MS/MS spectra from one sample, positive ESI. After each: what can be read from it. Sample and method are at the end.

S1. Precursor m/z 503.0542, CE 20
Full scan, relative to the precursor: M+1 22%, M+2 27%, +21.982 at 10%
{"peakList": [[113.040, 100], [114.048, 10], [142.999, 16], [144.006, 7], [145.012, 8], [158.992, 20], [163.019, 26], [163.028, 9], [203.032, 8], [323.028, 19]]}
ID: Tentative composition C21H20KO12+. Another ion of the same compound would help confirm this. Much of the strong signal is not assigned to this ion. Retention 0.3 min.

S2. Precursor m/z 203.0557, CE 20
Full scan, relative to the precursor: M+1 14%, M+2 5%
{"peakList": [[101.039, 6, "C8H5+"], [101.045, 14], [112.025, 5], [113.041, 100, "C6H9S+ (C3H6OS lost)"], [114.028, 6], [118.062, 16], [129.039, 5], [143.995, 4], [144.080, 4], [146.061, 6]]}
ID: Tentative composition C9H15OS2+. Another ion of the same compound would help confirm this. (p = 0.78). Retention 0.3 min.

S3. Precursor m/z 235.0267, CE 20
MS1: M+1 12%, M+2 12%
{"peakList": [[101.041, 20, "C5H9S+"], [103.976, 20], [104.973, 81], [104.982, 88, "C3H5S2+"], [111.029, 27], [112.038, 32], [113.041, 100, "C6H9S+"], [129.996, 17], [130.998, 25, "C5H7S2+"], [189.991, 54]]}
ID: Tentative composition C9H15OS3+. This scan alone may not settle the call. (p = 0.69). Retention 0.4 min.
Possible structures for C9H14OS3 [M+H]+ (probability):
- Ajoene, C=CCSSC=CC[S+]([O-])CC=C: 0.10
- something else: 0.90

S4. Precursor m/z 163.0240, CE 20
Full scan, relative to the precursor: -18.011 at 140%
{"peakList": [[101.041, 100, "C5H9S+ (CH2OS lost)"], [101.049, 85], [104.979, 85], [128.983, 85, "C5H5S2+ (CH6O lost)"]]}
ID: Tentative composition C6H11OS2+. Another ion of the same compound would help confirm this. (p = 0.89). Retention 0.4 min.

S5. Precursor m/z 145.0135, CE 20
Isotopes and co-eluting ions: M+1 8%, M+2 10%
{"peakList": [[105.951, 8], [111.026, 80, "C6H7S+ (H2S lost)"], [112.023, 13], [112.033, 100], [113.018, 22], [113.024, 6], [129.989, 14]]}
ID: Ion C6H9S2+, likely [M+H]+ of C6H8S2; structure open. (p = 0.86). Retention 0.4 min.
Possible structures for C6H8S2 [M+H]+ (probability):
- cyclohexane-1,4-dithione, S=C1CCC(=S)CC1: 0.11
- 2,4-dimethylthiophene-3-thiol, Cc1csc(C)c1S: 0.11
- something else: 0.78

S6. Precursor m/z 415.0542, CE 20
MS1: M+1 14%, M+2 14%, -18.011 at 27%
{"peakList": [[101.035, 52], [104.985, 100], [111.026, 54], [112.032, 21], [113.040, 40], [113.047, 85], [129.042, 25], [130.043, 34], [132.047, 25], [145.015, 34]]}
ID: Fragments with one fitting formula: 113.040 C9H5+. No formula scored well. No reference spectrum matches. Retention 0.4 min.

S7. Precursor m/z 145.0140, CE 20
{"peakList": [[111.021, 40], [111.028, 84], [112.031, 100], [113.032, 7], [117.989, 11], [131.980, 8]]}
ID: Ion formula C6H9S2+; adduct and structure open. This scan alone may not settle the call. Much of the strong signal is not assigned to this ion. Retention 0.4 min.

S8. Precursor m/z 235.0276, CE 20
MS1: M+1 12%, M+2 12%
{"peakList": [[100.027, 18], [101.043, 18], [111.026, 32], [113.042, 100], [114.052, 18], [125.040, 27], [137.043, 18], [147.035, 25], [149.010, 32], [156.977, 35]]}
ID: Tentative composition C9H15OS3+. Retention 0.4 min.

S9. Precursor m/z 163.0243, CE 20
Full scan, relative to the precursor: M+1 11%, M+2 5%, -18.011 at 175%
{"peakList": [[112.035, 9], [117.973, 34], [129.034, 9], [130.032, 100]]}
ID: Ion formula C6H11OS2+; adduct and structure open. Another ion of the same compound would help confirm this. Much of the strong signal is not assigned to this ion. Retention 0.4 min.

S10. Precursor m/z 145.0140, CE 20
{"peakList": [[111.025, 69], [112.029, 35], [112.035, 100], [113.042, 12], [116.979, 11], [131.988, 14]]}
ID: Tentative composition C6H9S2+. This scan alone may not settle the call. Much of the strong signal is not assigned to this ion. Retention 0.4 min.

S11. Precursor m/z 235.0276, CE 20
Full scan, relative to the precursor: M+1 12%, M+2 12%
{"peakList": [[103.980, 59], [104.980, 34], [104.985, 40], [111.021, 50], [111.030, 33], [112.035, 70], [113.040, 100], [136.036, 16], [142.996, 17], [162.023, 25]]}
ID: Tentative composition C9H15OS3+. This scan alone may not settle the call. Much of the strong signal is not assigned to this ion. Retention 0.4 min.

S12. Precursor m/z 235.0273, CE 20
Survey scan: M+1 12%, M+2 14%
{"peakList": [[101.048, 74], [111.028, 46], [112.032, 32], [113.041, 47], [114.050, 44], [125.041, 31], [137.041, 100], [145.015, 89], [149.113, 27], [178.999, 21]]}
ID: Tentative composition C9H15OS3+. This scan alone may not settle the call. Retention 0.4 min.

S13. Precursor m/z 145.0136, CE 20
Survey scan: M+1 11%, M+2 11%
{"peakList": [[111.025, 100, "C6H7S+ (H2S lost)"], [112.030, 14], [112.036, 71], [113.033, 14], [113.043, 37, "C6H9S+ (S lost)"], [145.010, 34]]}
ID: Ion C6H9S2+, likely [M+H]+ of C6H8S2; structure open. This scan alone may not settle the call. (p = 0.84). Retention 0.4 min.
Possible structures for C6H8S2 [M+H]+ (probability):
- cyclohexane-1,4-dithione, S=C1CCC(=S)CC1: 0.09
- 2,4-dimethylthiophene-3-thiol, Cc1csc(C)c1S: 0.09
- something else: 0.82

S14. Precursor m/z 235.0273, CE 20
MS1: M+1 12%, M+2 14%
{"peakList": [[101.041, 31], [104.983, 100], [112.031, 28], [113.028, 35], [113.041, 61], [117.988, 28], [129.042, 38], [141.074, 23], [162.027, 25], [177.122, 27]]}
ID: Tentative composition C9H15OS3+. Retention 0.4 min.

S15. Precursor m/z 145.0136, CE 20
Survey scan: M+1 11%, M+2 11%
{"peakList": [[106.984, 13], [110.994, 14], [111.020, 44], [111.027, 14, "C6H7S+ (H2S lost)"], [111.994, 12], [112.035, 100], [113.025, 12], [113.042, 25, "C6H9S+ (S lost)"]]}
ID: Ion C6H9S2+, likely [M+H]+ of C6H8S2; structure open. (p = 0.86). Retention 0.4 min.
Possible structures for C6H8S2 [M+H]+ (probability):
- cyclohexane-1,4-dithione, S=C1CCC(=S)CC1: 0.11
- 2,4-dimethylthiophene-3-thiol, Cc1csc(C)c1S: 0.11
- something else: 0.78

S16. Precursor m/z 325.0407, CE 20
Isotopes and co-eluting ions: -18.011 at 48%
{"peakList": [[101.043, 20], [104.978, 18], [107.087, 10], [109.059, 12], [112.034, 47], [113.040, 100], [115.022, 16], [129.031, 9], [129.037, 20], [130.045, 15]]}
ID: Fragments with one fitting formula: 107.087 C8H11+. Ranked ion formulas (unconfirmed): C13H14N2O4PS+ (86% of fragment height). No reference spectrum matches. Retention 0.5 min.

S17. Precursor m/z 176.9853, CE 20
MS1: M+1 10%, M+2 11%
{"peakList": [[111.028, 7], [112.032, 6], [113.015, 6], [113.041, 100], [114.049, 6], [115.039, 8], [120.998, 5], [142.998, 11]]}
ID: Precursor loses H2S to 142.998. Fragments with one fitting formula: 142.998 C5H3O5+. No formula scored well. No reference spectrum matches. Retention 0.5 min.

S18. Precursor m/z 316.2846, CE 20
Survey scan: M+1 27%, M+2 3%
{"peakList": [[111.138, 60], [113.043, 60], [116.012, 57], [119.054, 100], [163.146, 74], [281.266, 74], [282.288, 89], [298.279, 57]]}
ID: Ion formula C18H38NO3+; adduct and structure open. This scan alone may not settle the call. Much of the strong signal is not assigned to this ion. Retention 1.2 min.

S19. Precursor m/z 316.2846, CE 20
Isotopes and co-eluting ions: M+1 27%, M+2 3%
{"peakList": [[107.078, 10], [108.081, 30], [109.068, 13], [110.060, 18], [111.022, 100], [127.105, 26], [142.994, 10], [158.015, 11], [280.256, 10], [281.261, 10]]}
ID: Ion formula C18H38NO3+; adduct and structure open. This scan alone may not settle the call. Retention 1.2 min.

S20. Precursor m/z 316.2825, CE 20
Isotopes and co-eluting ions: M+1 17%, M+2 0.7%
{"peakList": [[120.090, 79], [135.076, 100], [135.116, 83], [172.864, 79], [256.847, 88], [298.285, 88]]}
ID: Ion formula C18H38NO3+; adduct and structure open. This scan alone may not settle the call. Much of the strong signal is not assigned to this ion. Retention 1.2 min.

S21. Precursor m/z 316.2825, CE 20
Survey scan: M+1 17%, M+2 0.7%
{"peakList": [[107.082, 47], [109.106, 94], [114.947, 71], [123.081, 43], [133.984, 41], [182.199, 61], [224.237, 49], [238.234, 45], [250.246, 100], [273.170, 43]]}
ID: Ion formula C18H38NO3+; adduct and structure open. This scan alone may not settle the call. Much of the strong signal is not assigned to this ion. Retention 1.2 min.

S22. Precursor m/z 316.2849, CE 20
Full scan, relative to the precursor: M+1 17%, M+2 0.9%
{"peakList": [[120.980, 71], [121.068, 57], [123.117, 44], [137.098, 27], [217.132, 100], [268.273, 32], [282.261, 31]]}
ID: Ion formula C18H38NO3+; adduct and structure open. This scan alone may not settle the call. Much of the strong signal is not assigned to this ion. Retention 1.3 min.

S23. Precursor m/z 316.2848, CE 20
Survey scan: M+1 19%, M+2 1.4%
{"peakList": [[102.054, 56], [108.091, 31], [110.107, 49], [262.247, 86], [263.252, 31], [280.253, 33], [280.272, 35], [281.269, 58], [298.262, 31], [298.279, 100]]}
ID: Tentative composition C18H38NO3+. Much of the strong signal is not assigned to this ion. Retention 1.3 min.

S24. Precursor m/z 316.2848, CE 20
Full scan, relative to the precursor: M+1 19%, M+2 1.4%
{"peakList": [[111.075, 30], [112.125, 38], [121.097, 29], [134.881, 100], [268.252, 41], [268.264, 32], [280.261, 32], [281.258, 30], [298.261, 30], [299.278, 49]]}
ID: Ion formula C18H38NO3+; adduct and structure open. This scan alone may not settle the call. Much of the strong signal is not assigned to this ion. Retention 1.3 min.

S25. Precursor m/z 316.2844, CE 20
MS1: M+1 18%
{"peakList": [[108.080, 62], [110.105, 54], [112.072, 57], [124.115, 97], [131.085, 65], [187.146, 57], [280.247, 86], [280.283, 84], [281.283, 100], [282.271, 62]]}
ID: Ion formula C18H38NO3+; adduct and structure open. This scan alone may not settle the call. Much of the strong signal is not assigned to this ion. Retention 1.3 min.

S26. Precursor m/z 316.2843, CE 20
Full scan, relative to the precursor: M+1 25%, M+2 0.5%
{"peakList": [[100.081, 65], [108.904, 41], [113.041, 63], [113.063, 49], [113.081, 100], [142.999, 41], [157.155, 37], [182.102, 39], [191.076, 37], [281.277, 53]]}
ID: Ion formula C18H38NO3+; adduct and structure open. This scan alone may not settle the call. Much of the strong signal is not assigned to this ion. Retention 1.3 min.

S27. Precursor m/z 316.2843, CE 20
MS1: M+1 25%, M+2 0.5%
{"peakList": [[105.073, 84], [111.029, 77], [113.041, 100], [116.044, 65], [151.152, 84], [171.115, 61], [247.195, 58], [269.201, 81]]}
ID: Ion formula C18H38NO3+; adduct and structure open. This scan alone may not settle the call. Much of the strong signal is not assigned to this ion. Retention 1.3 min.

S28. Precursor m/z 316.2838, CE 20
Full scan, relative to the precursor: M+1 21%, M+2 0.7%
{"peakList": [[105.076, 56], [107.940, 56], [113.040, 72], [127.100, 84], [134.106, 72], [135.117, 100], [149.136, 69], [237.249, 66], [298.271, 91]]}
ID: Ion formula C18H38NO3+; adduct and structure open. This scan alone may not settle the call. Much of the strong signal is not assigned to this ion. Retention 1.3 min.

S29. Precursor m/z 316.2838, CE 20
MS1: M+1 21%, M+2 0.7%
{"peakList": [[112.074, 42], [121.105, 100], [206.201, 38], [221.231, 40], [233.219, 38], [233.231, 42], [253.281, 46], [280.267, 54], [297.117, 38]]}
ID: Ion formula C18H38NO3+; adduct and structure open. This scan alone may not settle the call. Much of the strong signal is not assigned to this ion. Retention 1.3 min.

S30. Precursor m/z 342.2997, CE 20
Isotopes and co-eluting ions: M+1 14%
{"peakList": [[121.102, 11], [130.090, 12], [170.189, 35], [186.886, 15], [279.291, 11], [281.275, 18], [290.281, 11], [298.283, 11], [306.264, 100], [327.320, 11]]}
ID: Fragments with one fitting formula: 170.189 C11H24N+, 121.102 C9H13+. No formula scored well. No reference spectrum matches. Retention 1.6 min.

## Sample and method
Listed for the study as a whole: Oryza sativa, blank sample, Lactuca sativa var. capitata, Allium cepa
Mass spectrometer: Waters Xevo G2 Q-Tof
Run details: tissue: bulb; organism: Allium cepa
Project: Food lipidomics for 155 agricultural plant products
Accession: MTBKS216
